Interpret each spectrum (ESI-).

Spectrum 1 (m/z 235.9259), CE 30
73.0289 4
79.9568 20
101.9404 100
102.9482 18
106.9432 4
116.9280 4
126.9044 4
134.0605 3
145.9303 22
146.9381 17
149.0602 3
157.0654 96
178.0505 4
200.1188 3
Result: Reads as inorganic or metal-containing ion.

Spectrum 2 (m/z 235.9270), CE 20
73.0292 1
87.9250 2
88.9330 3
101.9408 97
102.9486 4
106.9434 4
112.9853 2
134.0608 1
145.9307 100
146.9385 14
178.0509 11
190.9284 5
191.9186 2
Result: Reads as inorganic or metal-containing ion.

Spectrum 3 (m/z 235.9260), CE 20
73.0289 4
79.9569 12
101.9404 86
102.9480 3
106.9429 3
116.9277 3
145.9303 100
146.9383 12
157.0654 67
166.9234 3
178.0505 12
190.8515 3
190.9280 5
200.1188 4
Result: Reads as inorganic or metal-containing ion.

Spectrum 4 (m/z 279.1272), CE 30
96.9595 56 HO4S-
206.1628 1
233.1546 1
234.1578 1
279.1270 100 C12H23O5S- precursor
Result: C12H23O5S-; most likely C12H24O5S as [M-H]-. No structure assigned.

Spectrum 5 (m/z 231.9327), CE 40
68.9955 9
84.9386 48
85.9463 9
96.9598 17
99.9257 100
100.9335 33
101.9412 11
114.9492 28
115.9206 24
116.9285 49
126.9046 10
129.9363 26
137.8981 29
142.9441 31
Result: Reads as inorganic or metal-containing ion. A better scan would help confirm this.

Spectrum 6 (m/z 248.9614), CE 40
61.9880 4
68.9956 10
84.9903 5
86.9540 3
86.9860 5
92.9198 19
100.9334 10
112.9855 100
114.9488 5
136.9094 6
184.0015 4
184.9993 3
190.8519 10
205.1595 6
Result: Reads as inorganic or metal-containing ion.

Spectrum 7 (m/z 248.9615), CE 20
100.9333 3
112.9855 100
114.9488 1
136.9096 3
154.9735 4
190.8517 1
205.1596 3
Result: Reads as inorganic or metal-containing ion. A better scan would help confirm this.

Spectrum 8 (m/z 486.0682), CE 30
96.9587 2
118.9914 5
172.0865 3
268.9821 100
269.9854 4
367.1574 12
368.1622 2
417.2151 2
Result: Reads as inorganic or metal-containing ion.

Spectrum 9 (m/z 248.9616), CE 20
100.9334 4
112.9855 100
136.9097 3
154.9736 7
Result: Reads as inorganic or metal-containing ion. A better scan would help confirm this.

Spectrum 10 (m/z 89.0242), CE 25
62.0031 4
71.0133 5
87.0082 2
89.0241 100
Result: [M-H]- of C3H6O3; best candidate, uncertain: Lactic acid, CC(O)C(=O)O.

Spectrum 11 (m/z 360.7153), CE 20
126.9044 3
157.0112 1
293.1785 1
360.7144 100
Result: Reads as inorganic or metal-containing ion. A better scan would help confirm this.

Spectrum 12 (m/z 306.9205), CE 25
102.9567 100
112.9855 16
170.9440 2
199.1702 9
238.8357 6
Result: Reads as inorganic or metal-containing ion.

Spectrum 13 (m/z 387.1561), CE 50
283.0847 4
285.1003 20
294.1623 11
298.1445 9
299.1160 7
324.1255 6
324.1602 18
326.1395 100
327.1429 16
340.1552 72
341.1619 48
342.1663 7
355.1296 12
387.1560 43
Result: C20H23N2O6-; most likely C20H24N2O6 as [M-H]-. No structure assigned.

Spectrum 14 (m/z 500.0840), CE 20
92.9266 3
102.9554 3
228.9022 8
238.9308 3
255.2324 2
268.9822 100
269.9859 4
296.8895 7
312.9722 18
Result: Reads as inorganic or metal-containing ion.

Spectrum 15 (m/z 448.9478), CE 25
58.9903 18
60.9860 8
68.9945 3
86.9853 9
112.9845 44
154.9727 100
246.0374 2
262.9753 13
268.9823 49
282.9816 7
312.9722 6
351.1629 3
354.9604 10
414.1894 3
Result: Probably not a sample metabolite as such: salt cluster ion, C8H12O10F3Na2K2-.

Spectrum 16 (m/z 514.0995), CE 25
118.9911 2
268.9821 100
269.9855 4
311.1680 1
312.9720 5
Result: Reads as inorganic or metal-containing ion.

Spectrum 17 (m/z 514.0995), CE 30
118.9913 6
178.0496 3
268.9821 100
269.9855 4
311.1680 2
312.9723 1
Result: Reads as inorganic or metal-containing ion.

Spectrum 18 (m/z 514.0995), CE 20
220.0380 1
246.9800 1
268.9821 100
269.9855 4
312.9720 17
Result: Reads as inorganic or metal-containing ion.

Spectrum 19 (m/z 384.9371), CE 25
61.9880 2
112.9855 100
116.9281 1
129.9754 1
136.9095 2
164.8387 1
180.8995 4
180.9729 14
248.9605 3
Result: Probably not a sample metabolite as such: salt cluster ion, C6O6F9Na2-.

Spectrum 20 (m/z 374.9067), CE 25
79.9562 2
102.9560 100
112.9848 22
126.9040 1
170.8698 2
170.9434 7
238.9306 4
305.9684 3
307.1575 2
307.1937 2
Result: Probably not a sample metabolite as such: salt cluster ion, C5H5O10ClNa5-.

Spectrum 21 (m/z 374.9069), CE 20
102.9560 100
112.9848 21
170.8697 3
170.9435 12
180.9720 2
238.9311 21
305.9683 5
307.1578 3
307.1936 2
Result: Reads as inorganic or metal-containing ion.

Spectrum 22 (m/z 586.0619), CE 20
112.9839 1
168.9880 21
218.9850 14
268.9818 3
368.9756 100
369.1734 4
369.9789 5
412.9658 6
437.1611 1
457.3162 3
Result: Reads as inorganic or metal-containing ion.

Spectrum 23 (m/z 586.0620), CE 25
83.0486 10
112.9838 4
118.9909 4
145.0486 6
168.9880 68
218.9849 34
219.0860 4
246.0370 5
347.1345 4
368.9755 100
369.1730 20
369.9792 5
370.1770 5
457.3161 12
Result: Reads as inorganic or metal-containing ion.

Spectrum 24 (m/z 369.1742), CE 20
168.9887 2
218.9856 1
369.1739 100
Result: Composition C19H29O5S-; not identified further. A better scan would help confirm this.

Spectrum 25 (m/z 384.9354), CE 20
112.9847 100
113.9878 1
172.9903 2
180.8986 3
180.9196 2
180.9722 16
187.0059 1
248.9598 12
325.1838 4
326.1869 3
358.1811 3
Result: Probably not a sample metabolite as such: salt cluster ion, C6O6F9Na2-.

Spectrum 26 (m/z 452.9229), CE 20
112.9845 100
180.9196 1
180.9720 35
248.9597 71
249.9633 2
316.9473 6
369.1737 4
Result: Reads as inorganic or metal-containing ion.

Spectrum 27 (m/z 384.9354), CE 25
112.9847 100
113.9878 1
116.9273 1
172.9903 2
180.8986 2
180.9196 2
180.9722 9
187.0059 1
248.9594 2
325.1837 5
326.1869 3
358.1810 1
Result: Probably not a sample metabolite as such: salt cluster ion, C6O6F9Na2-.

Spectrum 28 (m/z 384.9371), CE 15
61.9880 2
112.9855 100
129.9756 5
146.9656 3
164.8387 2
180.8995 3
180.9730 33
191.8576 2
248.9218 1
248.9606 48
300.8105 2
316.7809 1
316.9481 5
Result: Probably not a sample metabolite as such: salt cluster ion, C6O6F9Na2-.

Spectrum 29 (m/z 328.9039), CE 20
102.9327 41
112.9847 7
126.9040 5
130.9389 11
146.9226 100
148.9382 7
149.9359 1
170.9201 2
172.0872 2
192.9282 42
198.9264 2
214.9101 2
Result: Reads as inorganic or metal-containing ion.

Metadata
Species named by the depositors: Homo sapiens
Title: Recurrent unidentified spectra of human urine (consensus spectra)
